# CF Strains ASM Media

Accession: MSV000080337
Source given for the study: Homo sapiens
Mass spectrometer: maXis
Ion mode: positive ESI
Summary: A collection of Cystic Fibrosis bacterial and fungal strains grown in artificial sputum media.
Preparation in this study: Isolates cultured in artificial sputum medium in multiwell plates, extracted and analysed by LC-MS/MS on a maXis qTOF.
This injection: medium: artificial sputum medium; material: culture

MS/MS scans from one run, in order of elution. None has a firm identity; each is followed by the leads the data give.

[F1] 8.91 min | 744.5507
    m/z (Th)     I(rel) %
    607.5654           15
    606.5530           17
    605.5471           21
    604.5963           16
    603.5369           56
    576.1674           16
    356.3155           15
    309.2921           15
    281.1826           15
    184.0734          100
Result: Fragments: 607.5654 C39H75O4+, 603.5369 C39H71O4+, 356.3155 C21H42NO3+, 184.0734 C5H15NO4P+. Ion formula probably C41H79NO8P+. (p = 0.58)

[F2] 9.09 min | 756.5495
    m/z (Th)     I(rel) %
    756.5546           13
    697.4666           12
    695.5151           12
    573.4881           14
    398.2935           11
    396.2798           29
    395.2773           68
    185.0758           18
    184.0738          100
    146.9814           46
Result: Ion formula probably C42H79NO8P+. (p = 0.58)

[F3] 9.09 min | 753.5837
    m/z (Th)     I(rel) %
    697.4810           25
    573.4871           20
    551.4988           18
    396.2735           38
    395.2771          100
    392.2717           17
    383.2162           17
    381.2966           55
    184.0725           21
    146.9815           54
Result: No confident match or formula.

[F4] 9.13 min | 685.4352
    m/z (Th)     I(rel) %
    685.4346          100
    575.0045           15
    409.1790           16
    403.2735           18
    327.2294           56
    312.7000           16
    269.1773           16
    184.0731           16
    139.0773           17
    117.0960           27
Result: Composition C42H63NaO4P+; not identified further. Another ion of the same compound would help confirm this.

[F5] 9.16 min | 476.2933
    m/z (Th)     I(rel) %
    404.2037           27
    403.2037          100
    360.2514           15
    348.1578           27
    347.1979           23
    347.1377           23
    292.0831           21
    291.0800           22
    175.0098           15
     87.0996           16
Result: No confident match or formula.

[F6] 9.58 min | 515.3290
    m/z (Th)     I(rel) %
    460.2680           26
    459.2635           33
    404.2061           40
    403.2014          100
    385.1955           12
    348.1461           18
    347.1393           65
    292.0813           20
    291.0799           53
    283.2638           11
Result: Fragments: 459.2635 C27H40O4P+, 403.2014 C23H32O4P+, 385.1955 C23H30O3P+, 347.1393 C19H24O4P+, 291.0799 C15H16O4P+. Ion C31H48O4P+, likely [M+H]+ of C31H47O4P; structure open. (p = 0.82).
Candidates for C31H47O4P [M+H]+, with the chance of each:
  CC(=O)CP(=O)(Oc1ccc(C(C)(C)C)cc1C(C)(C)C)Oc1ccc(C(C)(C)C)cc1C(C)(C)C (in silico) (0.06)
  CC(C)(C)c1cc2c(c(C(C)(C)C)c1)OP(=O)(O)Oc1c(cc(C(C)(C)C)cc1C(C)(C)C)CCC2 (0.06)
  none of these (0.88)

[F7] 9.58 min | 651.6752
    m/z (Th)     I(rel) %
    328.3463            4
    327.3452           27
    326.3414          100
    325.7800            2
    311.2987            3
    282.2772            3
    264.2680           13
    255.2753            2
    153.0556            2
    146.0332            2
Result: Ion C42H87N2O2+, likely [2M+H]+ of C21H43NO; structure open. Another ion of the same compound would help confirm this. (p = 0.72)

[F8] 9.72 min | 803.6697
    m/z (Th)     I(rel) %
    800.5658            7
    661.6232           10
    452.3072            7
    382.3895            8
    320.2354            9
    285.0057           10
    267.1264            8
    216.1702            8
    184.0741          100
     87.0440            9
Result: Ion formula probably C45H92N2O7P+. A better scan would help confirm this. (p = 0.72)

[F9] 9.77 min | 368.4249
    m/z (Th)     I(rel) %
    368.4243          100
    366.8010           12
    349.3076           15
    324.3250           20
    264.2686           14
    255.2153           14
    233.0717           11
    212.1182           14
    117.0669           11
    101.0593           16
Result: Ion formula probably C25H54N+. Much of the strong signal is not assigned to this ion.

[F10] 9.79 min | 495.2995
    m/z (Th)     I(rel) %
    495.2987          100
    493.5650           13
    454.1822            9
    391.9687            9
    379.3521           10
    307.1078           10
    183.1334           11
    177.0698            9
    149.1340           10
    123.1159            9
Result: Composition C29H45NaO3P+; not identified further. Another ion of the same compound would help confirm this.

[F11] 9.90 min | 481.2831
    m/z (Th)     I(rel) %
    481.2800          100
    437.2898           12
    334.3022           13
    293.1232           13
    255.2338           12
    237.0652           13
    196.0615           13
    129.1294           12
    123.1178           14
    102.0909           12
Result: Composition C28H43NaO3P+; not identified further. Another ion of the same compound would help confirm this.

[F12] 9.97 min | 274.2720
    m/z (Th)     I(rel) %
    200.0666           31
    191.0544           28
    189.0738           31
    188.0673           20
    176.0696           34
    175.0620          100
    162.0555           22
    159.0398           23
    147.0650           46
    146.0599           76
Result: Not annotated.

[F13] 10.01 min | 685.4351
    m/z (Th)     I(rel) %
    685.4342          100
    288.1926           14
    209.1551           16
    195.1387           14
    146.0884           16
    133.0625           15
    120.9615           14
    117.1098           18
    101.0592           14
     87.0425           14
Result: Ion formula probably C42H63NaO4P+. Another ion of the same compound would help confirm this.

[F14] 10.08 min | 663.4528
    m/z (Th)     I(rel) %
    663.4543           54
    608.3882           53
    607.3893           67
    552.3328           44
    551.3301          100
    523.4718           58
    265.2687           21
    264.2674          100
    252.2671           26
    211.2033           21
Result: Composition C42H64O4P+; not identified further. A better scan would help confirm this. Much of the strong signal is not assigned to this ion.

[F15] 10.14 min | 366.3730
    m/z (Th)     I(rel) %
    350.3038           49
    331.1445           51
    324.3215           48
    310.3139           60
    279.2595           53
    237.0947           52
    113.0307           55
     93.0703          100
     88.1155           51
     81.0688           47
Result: Ion formula probably C24H48NO+. Much of the strong signal is not assigned to this ion.

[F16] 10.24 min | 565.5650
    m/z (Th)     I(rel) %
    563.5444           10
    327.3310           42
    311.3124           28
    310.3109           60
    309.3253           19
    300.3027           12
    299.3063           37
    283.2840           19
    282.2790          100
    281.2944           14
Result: Ion C36H73N2O2+, likely [M+H]+ of C36H72N2O2; structure open. A better scan would help confirm this. (p = 0.74).
Candidates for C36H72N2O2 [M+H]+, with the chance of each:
  N-[2-(hexadecanoylamino)ethyl]octadecanamide, CCCCCCCCCCCCCCCCCC(=O)NCCNC(=O)CCCCCCCCCCCCCCC (0.15)
  N-[4-(hexadecanoylamino)butyl]hexadecanamide, CCCCCCCCCCCCCCCC(=O)NCCCCNC(=O)CCCCCCCCCCCCCCC (0.07)
  none of these (0.78)

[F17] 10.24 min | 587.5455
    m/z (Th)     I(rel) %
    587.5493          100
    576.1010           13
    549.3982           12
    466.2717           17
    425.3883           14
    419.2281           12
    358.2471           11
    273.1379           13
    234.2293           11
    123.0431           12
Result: Ion formula probably C36H72N2NaO2+. Another ion of the same compound would help confirm this. Much of the strong signal is not assigned to this ion.

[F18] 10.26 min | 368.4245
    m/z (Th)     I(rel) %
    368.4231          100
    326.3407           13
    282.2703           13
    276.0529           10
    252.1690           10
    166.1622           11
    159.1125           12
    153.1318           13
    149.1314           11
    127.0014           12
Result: Ion formula probably C25H54N+. A better scan would help confirm this.

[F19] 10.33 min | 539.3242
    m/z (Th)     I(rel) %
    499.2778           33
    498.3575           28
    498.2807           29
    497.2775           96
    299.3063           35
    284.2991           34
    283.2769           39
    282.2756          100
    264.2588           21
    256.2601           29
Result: Ion formula probably C31H49NaO4P+. Another ion of the same compound would help confirm this. Much of the strong signal is not assigned to this ion.

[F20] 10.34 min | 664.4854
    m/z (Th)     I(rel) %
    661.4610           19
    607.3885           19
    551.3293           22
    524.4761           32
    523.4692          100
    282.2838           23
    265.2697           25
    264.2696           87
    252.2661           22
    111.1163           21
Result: Ion formula probably C35H71NO8P+. A better scan would help confirm this.

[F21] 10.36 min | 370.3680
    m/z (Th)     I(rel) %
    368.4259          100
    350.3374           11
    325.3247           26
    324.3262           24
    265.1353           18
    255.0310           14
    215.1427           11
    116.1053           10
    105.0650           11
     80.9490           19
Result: Precursor loses C2H6O to 324.3262. Low-mass fragments fit 105.0650 C3H9N2O2+.

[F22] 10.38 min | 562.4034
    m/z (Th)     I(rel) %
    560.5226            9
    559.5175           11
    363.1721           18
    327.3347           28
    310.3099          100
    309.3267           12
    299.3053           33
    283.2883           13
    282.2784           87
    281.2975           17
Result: Fragments: 363.1721 C20H28O4P+, 310.3099 C20H40NO+, 282.2784 C18H36NO+. Ion formula probably C33H57NO4P+. (p = 0.52).
Candidates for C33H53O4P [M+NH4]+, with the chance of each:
  bis(2,4-ditert-butylphenyl) pentyl phosphate, CCCCCOP(=O)(Oc1ccc(C(C)(C)C)cc1C(C)(C)C)Oc1ccc(C(C)(C)C)cc1C(C)(C)C (0.12)
  none of these (0.88)

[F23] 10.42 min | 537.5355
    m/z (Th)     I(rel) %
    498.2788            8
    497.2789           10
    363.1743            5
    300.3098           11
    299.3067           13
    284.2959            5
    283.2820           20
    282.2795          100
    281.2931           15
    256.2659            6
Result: Tentatively N-[2-(hexadecanoylamino)ethyl]hexadecanamide, CCCCCCCCCCCCCCCC(=O)NCCNC(=O)CCCCCCCCCCCCCCC or a related isomer (C34H68N2O2, [M+H]+). A better scan would help confirm this. (p = 0.56).
Candidates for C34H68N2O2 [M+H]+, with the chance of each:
  N-[2-(hexadecanoylamino)ethyl]hexadecanamide, CCCCCCCCCCCCCCCC(=O)NCCNC(=O)CCCCCCCCCCCCCCC (0.56)
  2-hexyl-N-[2-(2-hexyldecanoylamino)ethyl]decanamide, CCCCCCCCC(CCCCCC)C(=O)NCCNC(=O)C(CCCCCC)CCCCCCCC (0.03)
  none of these (0.41)

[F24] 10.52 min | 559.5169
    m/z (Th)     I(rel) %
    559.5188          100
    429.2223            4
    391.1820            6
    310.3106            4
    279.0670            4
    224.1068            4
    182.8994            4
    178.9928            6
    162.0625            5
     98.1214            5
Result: Ion formula probably C34H68N2NaO2+. Another ion of the same compound would help confirm this.

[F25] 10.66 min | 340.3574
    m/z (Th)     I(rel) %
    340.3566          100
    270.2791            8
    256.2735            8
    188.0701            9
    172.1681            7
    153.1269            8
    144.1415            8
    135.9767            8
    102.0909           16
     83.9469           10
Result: Fragments: 270.2791 C17H36NO+, 153.1269 C10H17O+, 102.0909 C5H12NO+. Ion formula probably C22H46NO+.

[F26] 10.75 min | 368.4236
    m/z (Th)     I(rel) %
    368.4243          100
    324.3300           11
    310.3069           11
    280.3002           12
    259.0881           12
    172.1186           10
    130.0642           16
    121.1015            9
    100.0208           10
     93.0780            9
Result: Ion formula probably C25H54N+. A better scan would help confirm this.

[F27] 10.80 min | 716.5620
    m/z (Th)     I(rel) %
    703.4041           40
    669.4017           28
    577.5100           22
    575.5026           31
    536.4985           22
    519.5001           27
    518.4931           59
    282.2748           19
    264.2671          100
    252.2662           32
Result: Fragments: 575.5026 C37H67O4+, 518.4931 C34H64NO2+, 264.2671 C18H34N+. Ion C40H78NO9+, likely [M+H]+ of C40H77NO9; structure open. (p = 0.75)

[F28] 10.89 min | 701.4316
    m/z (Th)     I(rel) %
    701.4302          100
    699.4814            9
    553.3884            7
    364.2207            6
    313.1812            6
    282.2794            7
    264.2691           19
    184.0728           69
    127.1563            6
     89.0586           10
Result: Low-mass fragments fit 89.0586 C4H9O2+. Often a marker: 89.0586 (polyethylene glycol unit); isomers are possible.

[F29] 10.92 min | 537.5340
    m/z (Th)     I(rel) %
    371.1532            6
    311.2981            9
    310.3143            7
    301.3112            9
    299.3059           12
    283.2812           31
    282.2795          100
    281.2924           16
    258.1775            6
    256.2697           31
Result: Ion formula probably C34H69N2O2+. (p = 0.60).
Candidates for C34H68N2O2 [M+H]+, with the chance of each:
  N-[2-(hexadecanoylamino)ethyl]hexadecanamide, CCCCCCCCCCCCCCCC(=O)NCCNC(=O)CCCCCCCCCCCCCCC (0.20)
  2-hexyl-N-[2-(2-hexyldecanoylamino)ethyl]decanamide, CCCCCCCCC(CCCCCC)C(=O)NCCNC(=O)C(CCCCCC)CCCCCCCC (0.03)
  none of these (0.77)

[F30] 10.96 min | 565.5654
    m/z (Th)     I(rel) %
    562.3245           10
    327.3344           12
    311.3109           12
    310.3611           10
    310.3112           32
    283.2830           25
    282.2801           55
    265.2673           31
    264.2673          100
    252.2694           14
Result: Tentatively N-[2-(hexadecanoylamino)ethyl]octadecanamide, CCCCCCCCCCCCCCCCCC(=O)NCCNC(=O)CCCCCCCCCCCCCCC or a related isomer (C36H72N2O2, [M+H]+). (p = 0.60).
Candidates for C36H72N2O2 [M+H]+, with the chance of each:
  N-[2-(hexadecanoylamino)ethyl]octadecanamide, CCCCCCCCCCCCCCCCCC(=O)NCCNC(=O)CCCCCCCCCCCCCCC (0.60)
  none of these (0.40)
